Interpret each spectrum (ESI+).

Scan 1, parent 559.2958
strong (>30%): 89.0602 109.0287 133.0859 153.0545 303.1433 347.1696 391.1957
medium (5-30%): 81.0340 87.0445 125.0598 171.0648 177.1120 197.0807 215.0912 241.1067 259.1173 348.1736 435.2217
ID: Fragments with one fitting formula: 153.0545 C8H9O3+, 133.0859 C6H13O3+, 125.0598 C7H9O2+, 109.0287 C6H5O2+, 89.0602 C4H9O2+, 87.0445 C4H7O2+, 81.0340 C5H5O+. Possible markers: 133.0859 (polyethylene glycol unit), 89.0602 (polyethylene glycol unit). Retention 137 s.

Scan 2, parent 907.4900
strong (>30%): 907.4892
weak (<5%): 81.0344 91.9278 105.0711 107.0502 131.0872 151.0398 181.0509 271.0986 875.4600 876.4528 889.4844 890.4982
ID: Best ion formula, uncertain: C39H80KO20+. This ion alone may not settle the call. Retention 178 s.

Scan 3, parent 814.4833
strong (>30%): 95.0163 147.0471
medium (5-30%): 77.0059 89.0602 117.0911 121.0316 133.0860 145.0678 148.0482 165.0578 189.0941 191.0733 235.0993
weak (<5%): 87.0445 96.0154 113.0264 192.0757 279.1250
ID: Fragments with one fitting formula: 133.0860 C6H13O3+, 117.0911 C6H13O2+, 89.0602 C4H9O2+. Retention 173 s.

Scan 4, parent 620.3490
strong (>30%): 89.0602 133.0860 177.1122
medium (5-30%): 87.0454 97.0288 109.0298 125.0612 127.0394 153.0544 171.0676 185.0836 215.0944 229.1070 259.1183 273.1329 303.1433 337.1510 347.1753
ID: Best ion formula, uncertain: C26H54NO15+. The call may need more than this one scan. Retention 135 s.
Fragment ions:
- 89.0602 = C4H9O2+
- 97.0288 = C5H5O2+
- 127.0394 = C6H7O3+
- 133.0860 = C6H13O3+
- 153.0544 = C8H9O3+
- 171.0676 = C11H9NO+•
- 177.1122 = C8H17O4+
- 185.0836 = C12H11NO+•
- 215.0944 = C13H13NO2+•
- 229.1070 = C11H17O5+
- 259.1183 = C12H19O6+
- 273.1329 = C13H21O6+
- 303.1433 = C14H23O7+
- 337.1510 = C14H25O9+

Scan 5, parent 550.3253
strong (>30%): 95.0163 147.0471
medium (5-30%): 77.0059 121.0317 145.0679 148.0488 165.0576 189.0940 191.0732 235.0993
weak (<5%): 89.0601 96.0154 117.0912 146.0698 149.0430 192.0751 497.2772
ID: Best ion formula, uncertain: C23H50NO13+. What was isolated is the M+2 isotope of that ion. Retention 153 s.

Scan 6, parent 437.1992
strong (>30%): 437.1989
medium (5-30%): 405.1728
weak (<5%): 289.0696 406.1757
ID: Likely formula C17H34O11 ([M+Na]+, ion C17H34NaO11+). This ion alone may not settle the call. Retention 99 s.
Fragment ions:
- 405.1728 = C16H30NaO10+ (CH4O lost)
- 437.1989 = C17H34NaO11+ (precursor)

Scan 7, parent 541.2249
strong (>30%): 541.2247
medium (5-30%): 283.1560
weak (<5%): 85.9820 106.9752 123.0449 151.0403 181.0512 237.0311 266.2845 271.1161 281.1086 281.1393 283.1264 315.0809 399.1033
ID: Best ion formula, uncertain: C21H42KO13+. This ion alone may not settle the call. Retention 120 s.

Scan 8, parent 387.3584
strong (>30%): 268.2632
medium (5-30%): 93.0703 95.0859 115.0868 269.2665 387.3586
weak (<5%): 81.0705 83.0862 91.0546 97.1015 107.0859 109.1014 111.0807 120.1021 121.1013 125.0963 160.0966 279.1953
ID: Likely formula C22H47N2O3 ([M]+, ion C22H47N2O3+). Retention 286 s.
Fragment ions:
- 81.0705 = C6H9+
- 93.0703 = C7H9+
- 95.0859 = C7H11+
- 115.0868 = C5H11N2O+
- 160.0966 = C7H14NO3+
- 268.2632 = C17H34NO+ (C5H13NO2 lost)
- 387.3586 = C22H47N2O3+ (precursor)
Possible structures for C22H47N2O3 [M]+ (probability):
- CCCCCCCCCCCCCC(=O)NCCC[N+](C)(C)CC(O)CO 0.40
- not listed 0.60

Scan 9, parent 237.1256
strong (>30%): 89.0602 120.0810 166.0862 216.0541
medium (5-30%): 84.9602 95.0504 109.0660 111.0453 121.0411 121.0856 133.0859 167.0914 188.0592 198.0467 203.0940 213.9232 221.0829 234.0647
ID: Fragments with one fitting formula: 133.0859 C6H13O3+, 89.0602 C4H9O2+. Possible markers: 133.0859 (polyethylene glycol unit), 89.0602 (polyethylene glycol unit). Retention 68 s.

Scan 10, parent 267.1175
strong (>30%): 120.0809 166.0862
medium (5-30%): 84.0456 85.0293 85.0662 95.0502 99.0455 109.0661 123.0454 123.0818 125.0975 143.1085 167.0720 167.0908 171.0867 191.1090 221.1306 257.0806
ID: Fragments with one fitting formula: 120.0809 C8H10N+. Possible markers: 120.0809 (phenylalanine immonium). Retention 63 s.

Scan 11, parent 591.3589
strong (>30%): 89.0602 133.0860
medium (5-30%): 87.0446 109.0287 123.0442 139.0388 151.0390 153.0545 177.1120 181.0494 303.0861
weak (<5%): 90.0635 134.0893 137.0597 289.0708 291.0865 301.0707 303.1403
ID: Likely HO-PEG13-OH, OCCOCCOCCOCCOCCOCCOCCOCCOCCOCCOCCOCCOCCO (C26H54O14, [M+H]+). Retention 152 s.
Fragment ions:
- 87.0446 = C4H7O2+
- 89.0602 = C4H9O2+ (*CCOCCO)
- 109.0287 = C6H5O2+
- 123.0442 = C7H7O2+
- 133.0860 = C6H13O3+ (*CCOCCOCCO)
- 137.0597 = C8H9O2+
- 139.0388 = C7H7O3+
- 151.0390 = C8H7O3+
- 153.0545 = C8H9O3+
- 177.1120 = C8H17O4+ (*CCOCCOCCOCCO)
- 181.0494 = C9H9O4+
Possible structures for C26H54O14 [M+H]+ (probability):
- HO-PEG13-OH, OCCOCCOCCOCCOCCOCCOCCOCCOCCOCCOCCOCCOCCO 0.90
- not listed 0.10

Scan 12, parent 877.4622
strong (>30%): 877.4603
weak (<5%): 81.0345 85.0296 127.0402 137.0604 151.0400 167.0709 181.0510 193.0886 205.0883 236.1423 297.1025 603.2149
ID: Fragments with one fitting formula: 167.0709 C9H11O3+, 137.0604 C8H9O2+. Retention 161 s.

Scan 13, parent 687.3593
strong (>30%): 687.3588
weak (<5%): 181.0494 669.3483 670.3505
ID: Best ion formula, uncertain: C29H60KO15+. This ion alone may not settle the call. Retention 164 s.
Fragment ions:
- 181.0494 = C9H9O4+
- 669.3483 = C29H58KO14+ (H2O lost)
- 687.3588 = C29H60KO15+ (precursor)

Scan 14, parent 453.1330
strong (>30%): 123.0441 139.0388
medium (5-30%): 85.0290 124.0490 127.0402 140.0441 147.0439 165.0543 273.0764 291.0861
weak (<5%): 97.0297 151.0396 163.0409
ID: Fragments with one fitting formula: 139.0388 C7H7O3+, 123.0441 C7H7O2+, 85.0290 C4H5O2+. Retention 96 s.

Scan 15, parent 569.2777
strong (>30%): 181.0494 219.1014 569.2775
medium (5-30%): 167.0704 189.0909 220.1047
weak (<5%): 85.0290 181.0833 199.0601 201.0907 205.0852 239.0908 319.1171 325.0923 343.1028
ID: Likely formula C23H46O14 ([M+Na]+, ion C23H46NaO14+). This ion alone may not settle the call. Retention 136 s.
Fragment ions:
- 167.0704 = C9H11O3+
- 181.0494 = C9H9O4+
- 189.0909 = C12H13O2+
- 219.1014 = C13H15O3+
- 569.2775 = C23H46NaO14+ (precursor)

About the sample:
Listed for the study as a whole: Homo sapiens, environmental samples
Mass spectrometer: Orbitrap (Q-Exactive)
Study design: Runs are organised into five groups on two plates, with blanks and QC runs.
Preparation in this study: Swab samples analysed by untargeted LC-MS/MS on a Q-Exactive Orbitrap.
Material: swab
